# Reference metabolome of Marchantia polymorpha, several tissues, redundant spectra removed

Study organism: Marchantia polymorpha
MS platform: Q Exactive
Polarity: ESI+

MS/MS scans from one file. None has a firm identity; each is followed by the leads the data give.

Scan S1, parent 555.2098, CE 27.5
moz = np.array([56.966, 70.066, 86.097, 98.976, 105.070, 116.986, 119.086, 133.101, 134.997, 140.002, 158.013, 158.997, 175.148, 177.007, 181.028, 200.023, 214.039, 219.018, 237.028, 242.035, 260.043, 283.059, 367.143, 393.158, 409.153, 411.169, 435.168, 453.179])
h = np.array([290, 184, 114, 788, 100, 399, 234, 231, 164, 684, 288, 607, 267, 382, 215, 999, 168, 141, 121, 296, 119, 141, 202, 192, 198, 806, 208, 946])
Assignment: Precursor loses C6H10O4 to 409.153, C6H10O5 to 393.158. Small ions: 133.101 C10H13+, 119.086 C9H11+, 105.070 C8H9+, 86.097 C5H12N+, 70.066 C4H8N+. Commonly read as 70.066 (proline immonium), though other structures fit.

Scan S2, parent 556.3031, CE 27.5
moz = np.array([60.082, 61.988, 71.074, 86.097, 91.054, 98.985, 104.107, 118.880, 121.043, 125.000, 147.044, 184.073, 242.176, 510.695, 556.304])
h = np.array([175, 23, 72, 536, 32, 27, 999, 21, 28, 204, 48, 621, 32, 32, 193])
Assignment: Ion C28H47NO8P+, likely [M+H]+ of C28H46NO8P; structure open. Class: Glycerophospholipids. Confidence 0.72.

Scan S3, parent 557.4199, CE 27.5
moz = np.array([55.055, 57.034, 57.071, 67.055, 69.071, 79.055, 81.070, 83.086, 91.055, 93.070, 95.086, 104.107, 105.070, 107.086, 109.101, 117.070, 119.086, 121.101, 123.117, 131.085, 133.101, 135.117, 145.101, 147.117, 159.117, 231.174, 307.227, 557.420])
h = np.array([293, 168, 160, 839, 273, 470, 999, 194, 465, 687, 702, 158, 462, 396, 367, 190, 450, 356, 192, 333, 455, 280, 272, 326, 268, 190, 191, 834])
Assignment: Tentative composition C35H57O5+.

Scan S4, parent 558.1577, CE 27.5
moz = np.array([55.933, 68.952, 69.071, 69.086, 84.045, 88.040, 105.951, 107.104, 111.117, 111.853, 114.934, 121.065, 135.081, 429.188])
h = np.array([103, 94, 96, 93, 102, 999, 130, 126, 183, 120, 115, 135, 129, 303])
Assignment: Small ions: 135.081 C9H11O+, 121.065 C8H9O+, 111.117 C8H15+, 88.040 C3H6NO2+, 84.045 C4H6NO+, 69.071 C5H9+. Candidate ion formulas, none certain: C23H32N3O9S2+ (59% of fragment height).

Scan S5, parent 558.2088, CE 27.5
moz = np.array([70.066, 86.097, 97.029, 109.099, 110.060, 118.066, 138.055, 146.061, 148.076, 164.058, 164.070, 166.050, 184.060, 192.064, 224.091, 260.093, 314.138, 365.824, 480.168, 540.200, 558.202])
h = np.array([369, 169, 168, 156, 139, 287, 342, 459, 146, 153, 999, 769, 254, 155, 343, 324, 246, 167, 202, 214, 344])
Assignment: Precursor loses H2O to 540.200. Small ions: 148.076 C9H10NO+, 118.066 C8H8N+, 97.029 C5H5O2+, 86.097 C5H12N+, 70.066 C4H8N+. Commonly read as 86.097 (leucine or isoleucine immonium), 70.066 (proline immonium), though other structures fit.

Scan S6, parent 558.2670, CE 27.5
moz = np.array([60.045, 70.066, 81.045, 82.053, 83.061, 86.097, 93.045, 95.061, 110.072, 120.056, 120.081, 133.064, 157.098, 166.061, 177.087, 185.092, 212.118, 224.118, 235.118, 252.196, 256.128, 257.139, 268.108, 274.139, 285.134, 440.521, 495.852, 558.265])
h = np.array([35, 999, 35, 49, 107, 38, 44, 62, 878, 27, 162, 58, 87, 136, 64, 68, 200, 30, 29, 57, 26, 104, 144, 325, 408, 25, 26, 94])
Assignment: Tentative composition C26H36N7O7+. Confidence 0.76.

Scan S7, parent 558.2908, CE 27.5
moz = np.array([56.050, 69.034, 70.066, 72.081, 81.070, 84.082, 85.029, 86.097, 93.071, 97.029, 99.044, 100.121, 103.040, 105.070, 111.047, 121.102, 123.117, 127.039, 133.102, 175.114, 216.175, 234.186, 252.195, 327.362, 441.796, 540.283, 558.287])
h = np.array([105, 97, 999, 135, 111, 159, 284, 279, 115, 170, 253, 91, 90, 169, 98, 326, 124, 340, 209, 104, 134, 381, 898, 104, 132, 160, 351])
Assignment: Precursor loses H2O to 540.283, C12H20O10 to 234.186. Small ions: 133.102 C10H13+, 127.039 C6H7O3+, 121.102 C9H13+, 99.044 C5H7O2+, 97.029 C5H5O2+, 86.097 C5H12N+, 85.029 C4H5O2+, 70.066 C4H8N+. Commonly read as 86.097 (leucine or isoleucine immonium), 70.066 (proline immonium), though other structures fit.

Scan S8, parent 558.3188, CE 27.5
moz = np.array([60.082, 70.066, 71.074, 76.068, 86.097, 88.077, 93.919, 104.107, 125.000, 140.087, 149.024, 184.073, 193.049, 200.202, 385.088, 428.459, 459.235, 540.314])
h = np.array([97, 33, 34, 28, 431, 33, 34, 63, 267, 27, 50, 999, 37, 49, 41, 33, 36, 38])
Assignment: Tentatively the lipid LPC 20:5;O (C28H48NO8P, [M+H]+). Confidence 0.64.

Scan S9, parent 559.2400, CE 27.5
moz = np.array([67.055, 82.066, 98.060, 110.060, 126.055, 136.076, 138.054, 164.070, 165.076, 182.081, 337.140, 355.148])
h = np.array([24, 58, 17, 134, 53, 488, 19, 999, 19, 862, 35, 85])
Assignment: Small ions: 136.076 C8H10NO+, 126.055 C6H8NO2+, 110.060 C6H8NO+, 82.066 C5H8N+. Commonly read as 136.076 (tyrosine immonium), though other structures fit.

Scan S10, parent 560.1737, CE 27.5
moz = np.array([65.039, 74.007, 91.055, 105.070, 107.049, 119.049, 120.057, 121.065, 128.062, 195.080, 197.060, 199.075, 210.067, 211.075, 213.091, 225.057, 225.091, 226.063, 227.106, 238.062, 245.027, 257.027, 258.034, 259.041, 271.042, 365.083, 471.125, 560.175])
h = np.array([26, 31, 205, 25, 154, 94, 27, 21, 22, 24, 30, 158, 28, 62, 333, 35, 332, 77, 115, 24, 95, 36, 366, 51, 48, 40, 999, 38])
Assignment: Small ions: 107.049 C7H7O+, 91.055 C7H7+. Commonly read as 91.055 (benzyl or tropylium), though other structures fit.

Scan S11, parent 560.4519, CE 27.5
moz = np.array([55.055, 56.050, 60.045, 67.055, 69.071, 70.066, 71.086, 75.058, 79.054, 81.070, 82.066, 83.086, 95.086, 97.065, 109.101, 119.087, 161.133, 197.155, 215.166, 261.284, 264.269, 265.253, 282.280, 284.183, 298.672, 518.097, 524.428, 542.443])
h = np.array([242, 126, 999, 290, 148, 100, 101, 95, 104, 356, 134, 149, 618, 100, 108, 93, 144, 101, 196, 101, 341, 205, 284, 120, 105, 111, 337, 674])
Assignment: Precursor loses H2O to 542.443. Tentative composition C31H62NO7+. Confidence 0.83.

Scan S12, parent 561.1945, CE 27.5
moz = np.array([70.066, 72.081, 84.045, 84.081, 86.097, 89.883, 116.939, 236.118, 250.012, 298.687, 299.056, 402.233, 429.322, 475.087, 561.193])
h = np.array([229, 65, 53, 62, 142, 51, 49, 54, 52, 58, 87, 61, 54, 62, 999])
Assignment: Small ions: 86.097 C5H12N+, 84.081 C5H10N+, 84.045 C4H6NO+, 72.081 C4H10N+, 70.066 C4H8N+. Commonly read as 86.097 (leucine or isoleucine immonium), 84.081 (lysine or pipecolate immonium), 84.045 (glutamate or glutamine fragment), though other structures fit.

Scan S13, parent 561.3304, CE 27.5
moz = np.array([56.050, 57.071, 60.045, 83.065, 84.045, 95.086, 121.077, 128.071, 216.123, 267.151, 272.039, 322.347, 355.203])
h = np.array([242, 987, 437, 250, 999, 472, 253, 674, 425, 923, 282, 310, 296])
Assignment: Small ions: 128.071 C6H10NO2+, 95.086 C7H11+, 84.045 C4H6NO+, 60.045 C2H6NO+. Commonly read as 84.045 (glutamate or glutamine fragment), though other structures fit.

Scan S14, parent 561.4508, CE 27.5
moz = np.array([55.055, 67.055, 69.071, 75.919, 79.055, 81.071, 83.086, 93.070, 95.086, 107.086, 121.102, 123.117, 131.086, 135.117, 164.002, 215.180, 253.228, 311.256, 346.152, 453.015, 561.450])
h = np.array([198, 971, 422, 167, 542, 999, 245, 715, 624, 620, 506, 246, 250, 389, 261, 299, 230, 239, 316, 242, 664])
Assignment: Tentative composition C35H61O5+. Confidence 0.79.

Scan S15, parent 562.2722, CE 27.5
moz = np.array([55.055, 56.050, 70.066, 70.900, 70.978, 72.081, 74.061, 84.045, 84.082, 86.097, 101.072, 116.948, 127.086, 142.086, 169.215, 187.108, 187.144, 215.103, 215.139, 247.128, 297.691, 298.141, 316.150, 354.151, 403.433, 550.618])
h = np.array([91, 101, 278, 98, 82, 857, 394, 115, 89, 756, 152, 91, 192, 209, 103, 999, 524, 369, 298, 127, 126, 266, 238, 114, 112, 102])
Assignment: Tentative composition C23H40N5O11+. This spectrum alone may not be enough to confirm it. Confidence 0.65.
